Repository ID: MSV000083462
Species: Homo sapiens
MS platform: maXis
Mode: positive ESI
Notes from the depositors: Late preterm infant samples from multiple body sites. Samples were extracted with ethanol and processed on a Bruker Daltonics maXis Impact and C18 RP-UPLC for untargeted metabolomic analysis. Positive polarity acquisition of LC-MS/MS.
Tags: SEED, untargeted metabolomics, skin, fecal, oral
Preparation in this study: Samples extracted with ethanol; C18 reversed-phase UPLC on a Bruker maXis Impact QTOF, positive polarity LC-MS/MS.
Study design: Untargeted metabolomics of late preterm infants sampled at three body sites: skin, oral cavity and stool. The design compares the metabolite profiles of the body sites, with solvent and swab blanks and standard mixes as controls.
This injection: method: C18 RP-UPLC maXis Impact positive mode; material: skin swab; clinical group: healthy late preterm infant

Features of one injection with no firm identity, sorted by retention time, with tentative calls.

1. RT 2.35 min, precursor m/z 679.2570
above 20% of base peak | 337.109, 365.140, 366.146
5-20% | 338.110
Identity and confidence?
Tentative formulas, best first: C33H43O15+ 0.29. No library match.

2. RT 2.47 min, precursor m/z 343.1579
above 20% of base peak | 105.034 [C7H5O+], 163.077 [C10H11O2+ (loss of C10H12O3)]
5-20% | 106.038, 125.060 [C7H9O2+], 164.080, 185.087
Annotation?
[M+H]+ of C20H22O5; best candidate, uncertain: Di(propylene glycol) dibenzoate, CC(COCC(C)OC(=O)c1ccccc1)OC(=O)c1ccccc1. Likely class: Benzene and substituted derivatives. Estimated probability 0.61.
Ranked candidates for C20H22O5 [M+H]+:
Di(propylene glycol) dibenzoate, CC(COCC(C)OC(=O)c1ccccc1)OC(=O)c1ccccc1 0.61
2-(2-benzoyloxypropoxy)propyl benzoate, CC(COC(=O)c1ccccc1)OCC(C)OC(=O)c1ccccc1 0.11
3-(3-benzoyloxypropoxy)propyl benzoate, O=C(OCCCOCCCOC(=O)c1ccccc1)c1ccccc1 0.10
2-(1-benzoyloxypropan-2-yloxy)propyl benzoate, CC(COC(=O)c1ccccc1)OC(C)COC(=O)c1ccccc1 0.09
not listed 0.09

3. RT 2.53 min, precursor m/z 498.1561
above 20% of base peak | 185.083 [C9H13O4+], 337.110
5-20% | 97.028 [C5H5O2+], 153.059 [C5H13O3S+], 154.065, 186.086, 194.064, 197.087, 207.068 [C8H15O4S+], 209.082 [C11H13O4+], 223.097 [C12H15O4+], 227.095 [C8H19O5S+], 241.141, 259.073, 267.058, 268.064, 281.105, 283.124, 283.152, 285.071, 317.090, 471.120
Best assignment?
Tentative composition C19H29N3NaO9S+. Another ion of the same compound would help confirm this. Estimated probability 0.81.

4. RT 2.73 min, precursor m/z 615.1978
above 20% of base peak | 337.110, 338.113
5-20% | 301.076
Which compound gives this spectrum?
Tentative formulas, best first: C27H35O16+ 0.09. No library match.

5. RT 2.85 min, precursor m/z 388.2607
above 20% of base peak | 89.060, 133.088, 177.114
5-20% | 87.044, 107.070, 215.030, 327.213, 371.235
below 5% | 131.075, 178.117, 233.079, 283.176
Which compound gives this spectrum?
Mass differences fit NH3 to 371.235. Low-mass fragments fit 107.070 C4H11O3+, 89.060 C4H9O2+, 87.044 C4H7O2+. Commonly read as 89.060 (polyethylene glycol unit), though other structures fit. No formula scored well. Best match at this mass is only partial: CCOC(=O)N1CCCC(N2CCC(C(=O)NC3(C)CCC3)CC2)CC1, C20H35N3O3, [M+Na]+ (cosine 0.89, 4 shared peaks).

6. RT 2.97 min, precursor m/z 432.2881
above 20% of base peak | 89.060, 133.087, 177.116, 415.262 [C24H35N2O4+ (loss of NH3)]
5-20% | 221.145, 231.056, 233.078, 249.070, 283.174, 416.268
below 5% | 91.067, 134.089, 181.052, 257.140
Which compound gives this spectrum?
Tentative composition C24H38N3O4+. A better scan would help confirm this. Estimated probability 0.71.

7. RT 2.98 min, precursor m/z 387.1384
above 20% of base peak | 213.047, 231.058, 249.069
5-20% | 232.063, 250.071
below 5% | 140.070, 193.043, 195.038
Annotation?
Likely metal adduct ion. Estimated probability 0.60.

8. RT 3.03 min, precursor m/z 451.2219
above 20% of base peak | 393.216, 451.222 [precursor]
below 5% | 149.065, 163.040 [C9H7O3+], 167.073, 207.106, 231.062 [C11H12NaO4+], 233.081, 235.088 [C15H11N2O+], 239.127, 249.074, 265.143, 277.112, 279.133, 394.221
What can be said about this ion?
Tentative composition C24H32N2NaO5+. Estimated probability 0.54.
Ranked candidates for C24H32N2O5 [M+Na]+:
Bedoradrine, CN(C)C(=O)COc1ccc2c(c1)CC(NCC(O)c1ccc(O)c(CCO)c1)CC2 0.10
not listed 0.90

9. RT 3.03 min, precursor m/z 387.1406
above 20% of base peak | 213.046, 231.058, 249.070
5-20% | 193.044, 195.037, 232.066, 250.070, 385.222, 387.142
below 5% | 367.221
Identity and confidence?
Likely metal adduct ion. Estimated probability 0.60.

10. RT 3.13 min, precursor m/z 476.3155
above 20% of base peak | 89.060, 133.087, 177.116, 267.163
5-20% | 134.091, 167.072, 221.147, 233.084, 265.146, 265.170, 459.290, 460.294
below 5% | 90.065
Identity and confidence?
Mass differences fit NH3 to 459.290. Low-mass fragments fit 89.060 C4H9O2+. Commonly read as 89.060 (polyethylene glycol unit), though other structures fit. Tentative formulas, best first: C23H46N3O5S+ 0.28. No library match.

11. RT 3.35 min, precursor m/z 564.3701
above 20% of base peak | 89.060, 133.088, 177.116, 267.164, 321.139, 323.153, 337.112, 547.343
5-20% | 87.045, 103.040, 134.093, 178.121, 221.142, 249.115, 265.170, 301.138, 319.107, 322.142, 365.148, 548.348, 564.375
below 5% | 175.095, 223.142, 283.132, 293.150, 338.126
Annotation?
Mass differences fit NH3 to 547.343. Low-mass fragments fit 89.060 C4H9O2+, 87.045 C4H7O2+. Commonly read as 89.060 (polyethylene glycol unit), though other structures fit. No formula scored well. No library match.

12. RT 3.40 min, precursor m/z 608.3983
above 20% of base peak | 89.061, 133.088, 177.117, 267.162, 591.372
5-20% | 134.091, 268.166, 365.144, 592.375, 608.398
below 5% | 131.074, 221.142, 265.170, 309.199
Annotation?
Mass differences fit NH3 to 591.372. Low-mass fragments fit 89.061 C4H9O2+. Commonly read as 89.061 (polyethylene glycol unit), though other structures fit. No formula scored well. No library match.

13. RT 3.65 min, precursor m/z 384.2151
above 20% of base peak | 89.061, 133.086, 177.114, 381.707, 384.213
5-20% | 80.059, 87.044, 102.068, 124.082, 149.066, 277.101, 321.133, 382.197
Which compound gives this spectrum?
Low-mass fragments fit 89.061 C4H9O2+, 87.044 C4H7O2+. Commonly read as 89.061 (polyethylene glycol unit), though other structures fit. No formula scored well. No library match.

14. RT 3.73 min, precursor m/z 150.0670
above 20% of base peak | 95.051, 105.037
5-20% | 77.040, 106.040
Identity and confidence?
C7H8N3O+; most likely C7H7N3O as [M+H]+. No structure assigned. Much of the strong signal is not assigned to this ion.

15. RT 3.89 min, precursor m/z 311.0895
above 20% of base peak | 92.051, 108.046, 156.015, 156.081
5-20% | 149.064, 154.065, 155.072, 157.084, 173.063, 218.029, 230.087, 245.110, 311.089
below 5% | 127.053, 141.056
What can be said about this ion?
Tentative formulas, best first: C14H19N2O2S2+ 0.24. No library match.
